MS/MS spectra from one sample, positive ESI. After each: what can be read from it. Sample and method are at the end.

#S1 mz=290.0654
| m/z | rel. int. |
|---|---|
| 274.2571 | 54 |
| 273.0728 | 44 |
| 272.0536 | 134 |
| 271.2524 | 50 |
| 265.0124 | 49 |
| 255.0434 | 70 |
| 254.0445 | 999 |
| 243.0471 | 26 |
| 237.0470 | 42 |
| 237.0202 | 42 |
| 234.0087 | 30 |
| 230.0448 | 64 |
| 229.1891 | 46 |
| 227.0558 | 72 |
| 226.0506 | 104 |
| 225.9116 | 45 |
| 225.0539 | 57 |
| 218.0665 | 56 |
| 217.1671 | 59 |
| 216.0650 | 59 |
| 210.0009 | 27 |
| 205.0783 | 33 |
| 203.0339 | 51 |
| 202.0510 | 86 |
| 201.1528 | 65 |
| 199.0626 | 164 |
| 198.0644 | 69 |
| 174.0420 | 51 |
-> Likely formula C14H11NO6 ([M+H]+, ion C14H12NO6+). Retention time: 181 s.
Ranked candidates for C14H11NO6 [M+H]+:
Dianthramine, O=C(O)c1ccc(O)cc1Nc1cc(O)ccc1C(=O)O 0.20
other 0.80
Peak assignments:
m/z 199.0626 C12H9NO2+•
m/z 203.0339 C11H7O4+ loss of C3H5NO2
m/z 216.0650 C12H10NO3+ loss of C2H2O3
m/z 226.0506 C13H8NO3+ loss of CH2O2 + H2O
m/z 230.0448 C12H8NO4+ loss of C2H4O2
m/z 254.0445 C14H8NO4+ loss of 2 H2O

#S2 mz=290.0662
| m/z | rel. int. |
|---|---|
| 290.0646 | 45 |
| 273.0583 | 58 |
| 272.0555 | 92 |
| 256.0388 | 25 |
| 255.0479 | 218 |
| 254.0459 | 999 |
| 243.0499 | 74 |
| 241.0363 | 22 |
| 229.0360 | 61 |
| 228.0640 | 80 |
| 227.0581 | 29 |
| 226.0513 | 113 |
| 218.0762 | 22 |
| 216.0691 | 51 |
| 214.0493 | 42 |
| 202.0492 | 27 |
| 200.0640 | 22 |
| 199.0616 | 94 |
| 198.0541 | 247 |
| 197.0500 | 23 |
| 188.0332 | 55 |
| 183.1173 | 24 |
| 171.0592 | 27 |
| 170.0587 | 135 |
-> The ion is C14H12NO6+. Another ion of the same compound would help confirm this. Retention time: 181 s.

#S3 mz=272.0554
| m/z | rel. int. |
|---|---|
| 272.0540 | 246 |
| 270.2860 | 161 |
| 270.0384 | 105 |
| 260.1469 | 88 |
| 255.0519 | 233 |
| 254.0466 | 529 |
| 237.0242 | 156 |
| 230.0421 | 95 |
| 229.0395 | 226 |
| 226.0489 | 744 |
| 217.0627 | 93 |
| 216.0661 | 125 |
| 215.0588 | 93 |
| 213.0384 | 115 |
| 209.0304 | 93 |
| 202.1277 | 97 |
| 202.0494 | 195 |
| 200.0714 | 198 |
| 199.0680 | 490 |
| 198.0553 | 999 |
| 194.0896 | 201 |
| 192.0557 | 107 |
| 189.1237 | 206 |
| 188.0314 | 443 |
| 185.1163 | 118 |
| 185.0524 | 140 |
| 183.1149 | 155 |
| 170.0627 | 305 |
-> Likely formula C14H9NO5 ([M+H]+, ion C14H10NO5+). Retention time: 182 s.

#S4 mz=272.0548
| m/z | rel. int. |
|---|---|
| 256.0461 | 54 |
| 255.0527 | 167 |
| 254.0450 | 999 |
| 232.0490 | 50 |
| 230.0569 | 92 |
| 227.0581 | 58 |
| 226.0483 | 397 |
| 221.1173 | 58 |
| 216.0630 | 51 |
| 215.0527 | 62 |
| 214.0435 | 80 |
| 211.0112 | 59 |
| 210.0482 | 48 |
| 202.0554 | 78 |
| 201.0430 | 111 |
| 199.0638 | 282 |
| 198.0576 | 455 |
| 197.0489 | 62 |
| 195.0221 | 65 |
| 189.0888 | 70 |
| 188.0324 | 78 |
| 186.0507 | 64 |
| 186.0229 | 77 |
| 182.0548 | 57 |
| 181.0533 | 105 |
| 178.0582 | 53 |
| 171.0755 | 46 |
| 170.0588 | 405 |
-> The ion is C14H10NO5+. Retention time: 182 s.

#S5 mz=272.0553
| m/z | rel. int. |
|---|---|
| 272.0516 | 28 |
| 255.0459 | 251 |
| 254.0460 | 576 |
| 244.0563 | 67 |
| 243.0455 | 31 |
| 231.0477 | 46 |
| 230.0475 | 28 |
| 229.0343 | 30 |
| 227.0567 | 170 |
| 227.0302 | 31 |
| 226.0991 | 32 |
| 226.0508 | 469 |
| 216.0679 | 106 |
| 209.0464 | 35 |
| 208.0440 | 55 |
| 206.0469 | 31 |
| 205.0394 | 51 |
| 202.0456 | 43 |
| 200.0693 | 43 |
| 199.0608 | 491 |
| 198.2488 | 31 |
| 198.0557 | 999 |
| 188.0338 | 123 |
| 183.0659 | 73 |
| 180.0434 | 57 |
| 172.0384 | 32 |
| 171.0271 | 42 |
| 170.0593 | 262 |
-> The ion is C14H10NO5+. A better scan would help confirm this. Retention time: 186 s.
Peak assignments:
m/z 170.0593 C11H8NO+
m/z 188.0338 C10H6NO3+ loss of C4H4O2
m/z 198.0557 C12H8NO2+ loss of C2H2O3
m/z 226.0508 C13H8NO3+ loss of CH2O2

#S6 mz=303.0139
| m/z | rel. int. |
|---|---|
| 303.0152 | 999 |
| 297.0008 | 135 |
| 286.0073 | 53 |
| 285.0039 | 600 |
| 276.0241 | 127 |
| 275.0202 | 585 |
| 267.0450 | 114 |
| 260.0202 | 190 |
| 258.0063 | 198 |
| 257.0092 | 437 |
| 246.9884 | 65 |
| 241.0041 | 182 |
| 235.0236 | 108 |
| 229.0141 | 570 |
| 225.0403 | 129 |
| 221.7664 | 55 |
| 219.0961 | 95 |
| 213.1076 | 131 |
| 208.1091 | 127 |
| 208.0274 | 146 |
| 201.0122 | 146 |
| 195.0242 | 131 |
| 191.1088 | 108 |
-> Tentative formulas, best first: C12H9ClN2NaO4+ 0.12. Mass differences fit H2O to 285.0039, CO to 275.0202, CH2O2 to 257.0092, C2H2O3 to 229.0141. Retention time: 193 s.

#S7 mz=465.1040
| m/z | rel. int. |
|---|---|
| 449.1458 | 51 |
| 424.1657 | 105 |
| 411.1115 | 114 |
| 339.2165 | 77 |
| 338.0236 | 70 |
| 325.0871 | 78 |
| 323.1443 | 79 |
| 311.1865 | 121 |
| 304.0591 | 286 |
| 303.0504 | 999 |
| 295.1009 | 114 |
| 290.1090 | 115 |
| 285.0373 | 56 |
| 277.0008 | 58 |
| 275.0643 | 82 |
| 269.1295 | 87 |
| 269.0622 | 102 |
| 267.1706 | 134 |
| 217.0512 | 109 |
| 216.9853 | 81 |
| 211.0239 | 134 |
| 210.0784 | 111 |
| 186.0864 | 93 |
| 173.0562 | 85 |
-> The ion is C21H21O12+. Retention time: 195 s.

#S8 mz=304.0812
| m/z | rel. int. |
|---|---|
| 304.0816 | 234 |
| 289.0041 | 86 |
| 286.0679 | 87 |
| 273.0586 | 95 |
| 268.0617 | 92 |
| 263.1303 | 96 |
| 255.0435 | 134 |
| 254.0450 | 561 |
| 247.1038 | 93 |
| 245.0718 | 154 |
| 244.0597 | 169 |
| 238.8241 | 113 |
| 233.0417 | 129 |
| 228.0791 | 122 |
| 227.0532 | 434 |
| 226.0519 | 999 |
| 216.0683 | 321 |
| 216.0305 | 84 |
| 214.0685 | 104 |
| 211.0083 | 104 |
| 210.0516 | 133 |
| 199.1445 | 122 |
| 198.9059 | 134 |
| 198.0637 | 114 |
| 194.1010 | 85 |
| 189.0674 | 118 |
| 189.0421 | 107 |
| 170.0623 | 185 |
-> Ion formula probably C15H14NO6+. Retention time: 238 s.

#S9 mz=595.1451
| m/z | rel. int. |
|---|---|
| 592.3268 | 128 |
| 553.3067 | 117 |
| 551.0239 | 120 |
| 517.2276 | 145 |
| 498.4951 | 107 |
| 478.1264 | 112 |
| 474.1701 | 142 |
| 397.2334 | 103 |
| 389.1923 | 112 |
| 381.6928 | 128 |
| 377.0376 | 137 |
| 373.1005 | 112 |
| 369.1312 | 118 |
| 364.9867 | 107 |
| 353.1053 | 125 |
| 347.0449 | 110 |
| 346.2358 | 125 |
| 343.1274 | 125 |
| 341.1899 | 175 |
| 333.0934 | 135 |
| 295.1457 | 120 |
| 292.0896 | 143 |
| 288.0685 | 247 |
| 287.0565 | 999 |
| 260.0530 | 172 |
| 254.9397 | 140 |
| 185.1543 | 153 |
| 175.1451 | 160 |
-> The ion is C30H27O13+. A better scan would help confirm this. Retention time: 245 s.

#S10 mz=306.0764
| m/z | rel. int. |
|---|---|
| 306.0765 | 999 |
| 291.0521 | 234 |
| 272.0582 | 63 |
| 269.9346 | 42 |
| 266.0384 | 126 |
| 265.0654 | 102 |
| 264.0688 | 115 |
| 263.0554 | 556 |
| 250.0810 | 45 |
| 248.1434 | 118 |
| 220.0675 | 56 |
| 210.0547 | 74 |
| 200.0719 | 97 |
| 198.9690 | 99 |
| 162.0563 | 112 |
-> The ion is C18H12NO4+. A better scan would help confirm this. Retention time: 251 s.

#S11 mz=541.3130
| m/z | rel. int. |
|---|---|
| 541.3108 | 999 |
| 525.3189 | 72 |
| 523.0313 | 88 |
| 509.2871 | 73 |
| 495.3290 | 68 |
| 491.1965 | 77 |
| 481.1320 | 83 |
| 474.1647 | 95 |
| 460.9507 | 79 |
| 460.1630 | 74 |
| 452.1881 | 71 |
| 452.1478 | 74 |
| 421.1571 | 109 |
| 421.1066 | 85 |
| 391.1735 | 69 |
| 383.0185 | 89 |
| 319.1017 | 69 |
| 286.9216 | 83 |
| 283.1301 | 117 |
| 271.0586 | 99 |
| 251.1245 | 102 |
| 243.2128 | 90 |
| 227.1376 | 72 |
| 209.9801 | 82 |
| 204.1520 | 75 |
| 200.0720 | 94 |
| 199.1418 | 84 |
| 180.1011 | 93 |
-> Ion formula probably C30H46NaO7+. Retention time: 261 s.

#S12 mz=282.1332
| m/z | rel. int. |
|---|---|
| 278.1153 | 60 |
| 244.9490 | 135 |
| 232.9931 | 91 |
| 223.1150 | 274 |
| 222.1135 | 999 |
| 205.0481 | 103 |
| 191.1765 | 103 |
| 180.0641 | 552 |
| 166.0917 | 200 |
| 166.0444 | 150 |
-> The ion is C14H20NO5+. A better scan would help confirm this. Retention time: 277 s.

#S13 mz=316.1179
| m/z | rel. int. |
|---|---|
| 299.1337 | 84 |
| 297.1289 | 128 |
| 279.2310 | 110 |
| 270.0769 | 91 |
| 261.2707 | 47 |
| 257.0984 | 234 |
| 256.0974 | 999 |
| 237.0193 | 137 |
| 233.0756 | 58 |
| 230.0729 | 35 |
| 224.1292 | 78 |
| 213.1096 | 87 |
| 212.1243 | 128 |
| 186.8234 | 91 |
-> Ion formula probably C17H18NO5+. A better scan would help confirm this. Retention time: 279 s.
Peak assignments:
m/z 256.0974 C15H14NO3+ loss of C2H4O2
m/z 270.0769 C15H12NO4+ loss of C2H6O

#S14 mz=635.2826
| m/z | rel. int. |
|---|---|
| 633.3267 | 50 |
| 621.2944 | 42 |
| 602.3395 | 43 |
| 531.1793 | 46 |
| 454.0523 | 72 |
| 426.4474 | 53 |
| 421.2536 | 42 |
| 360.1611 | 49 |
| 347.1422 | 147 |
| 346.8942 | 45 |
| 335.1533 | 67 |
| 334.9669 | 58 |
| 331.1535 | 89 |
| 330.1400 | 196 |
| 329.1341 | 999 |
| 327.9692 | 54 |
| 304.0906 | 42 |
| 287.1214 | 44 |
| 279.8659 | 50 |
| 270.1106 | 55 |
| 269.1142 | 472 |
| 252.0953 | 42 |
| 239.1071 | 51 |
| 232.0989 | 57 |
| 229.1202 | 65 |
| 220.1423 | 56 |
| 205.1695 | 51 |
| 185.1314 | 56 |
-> Ion formula probably C34H44NaO10+. Retention time: 289 s.
Peak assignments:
m/z 185.1314 C14H17+
m/z 229.1202 C13H18NaO2+
m/z 239.1071 C16H15O2+
m/z 269.1142 C15H18NaO3+
m/z 329.1341 C17H22NaO5+
m/z 331.1535 C19H23O5+
m/z 347.1422 C26H19O+

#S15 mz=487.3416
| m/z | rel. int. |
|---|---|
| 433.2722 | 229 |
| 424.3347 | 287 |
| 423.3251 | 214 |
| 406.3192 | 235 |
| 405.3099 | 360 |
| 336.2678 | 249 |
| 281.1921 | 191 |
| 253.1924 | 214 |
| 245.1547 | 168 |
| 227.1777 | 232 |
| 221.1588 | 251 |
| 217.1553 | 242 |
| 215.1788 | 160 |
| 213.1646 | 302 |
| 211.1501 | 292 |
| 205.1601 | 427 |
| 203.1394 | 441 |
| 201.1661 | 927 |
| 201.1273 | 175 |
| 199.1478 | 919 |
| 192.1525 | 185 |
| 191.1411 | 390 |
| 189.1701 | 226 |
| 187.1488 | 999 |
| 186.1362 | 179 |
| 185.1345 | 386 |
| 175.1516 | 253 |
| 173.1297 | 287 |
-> Likely formula C30H46O5 ([M+H]+, ion C30H47O5+). Retention time: 292 s.

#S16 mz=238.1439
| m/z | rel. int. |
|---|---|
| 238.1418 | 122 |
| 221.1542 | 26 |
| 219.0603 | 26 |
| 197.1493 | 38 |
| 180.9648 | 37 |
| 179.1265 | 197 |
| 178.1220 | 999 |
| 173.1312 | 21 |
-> Ion formula probably C13H20NO3+. Retention time: 293 s.
Peak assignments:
m/z 178.1220 C11H16NO+ loss of C2H4O2
m/z 238.1418 C13H20NO3+ (precursor)

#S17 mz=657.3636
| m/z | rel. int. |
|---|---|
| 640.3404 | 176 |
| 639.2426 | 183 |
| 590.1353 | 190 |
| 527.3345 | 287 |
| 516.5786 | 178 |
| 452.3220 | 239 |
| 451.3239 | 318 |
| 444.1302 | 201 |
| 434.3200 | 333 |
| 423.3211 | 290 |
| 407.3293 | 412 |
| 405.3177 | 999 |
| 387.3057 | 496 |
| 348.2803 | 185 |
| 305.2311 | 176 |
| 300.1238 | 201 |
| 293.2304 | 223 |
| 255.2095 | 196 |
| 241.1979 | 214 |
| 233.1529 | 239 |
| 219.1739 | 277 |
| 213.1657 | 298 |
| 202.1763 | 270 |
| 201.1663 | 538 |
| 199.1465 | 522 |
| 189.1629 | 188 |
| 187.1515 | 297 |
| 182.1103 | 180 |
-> The ion is C37H53O10+. A better scan would help confirm this. Retention time: 312 s.

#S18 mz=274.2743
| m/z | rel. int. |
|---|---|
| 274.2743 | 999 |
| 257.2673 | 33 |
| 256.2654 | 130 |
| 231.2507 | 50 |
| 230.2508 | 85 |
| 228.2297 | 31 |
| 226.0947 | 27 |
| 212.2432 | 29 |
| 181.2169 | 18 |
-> The ion is C16H36NO2+. A better scan would help confirm this. Retention time: 317 s.

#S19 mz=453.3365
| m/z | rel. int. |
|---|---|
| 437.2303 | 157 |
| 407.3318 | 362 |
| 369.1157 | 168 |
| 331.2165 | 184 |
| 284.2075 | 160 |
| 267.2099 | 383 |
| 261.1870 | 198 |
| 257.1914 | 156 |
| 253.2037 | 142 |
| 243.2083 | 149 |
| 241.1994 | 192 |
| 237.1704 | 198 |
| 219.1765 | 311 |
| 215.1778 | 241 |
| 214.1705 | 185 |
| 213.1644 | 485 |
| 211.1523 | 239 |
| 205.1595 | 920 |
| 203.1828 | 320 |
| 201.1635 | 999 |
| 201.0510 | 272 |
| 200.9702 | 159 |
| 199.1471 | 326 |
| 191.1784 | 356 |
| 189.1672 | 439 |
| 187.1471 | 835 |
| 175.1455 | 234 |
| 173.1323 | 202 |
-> The ion is C30H45O3+. Retention time: 335 s.

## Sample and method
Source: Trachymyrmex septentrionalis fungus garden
Mass spectrometer: maXis
Material: fungus garden
Method: C18 reversed phase, ESI, maXis Q-TOF
Extract: dichloromethane/methanol
Study: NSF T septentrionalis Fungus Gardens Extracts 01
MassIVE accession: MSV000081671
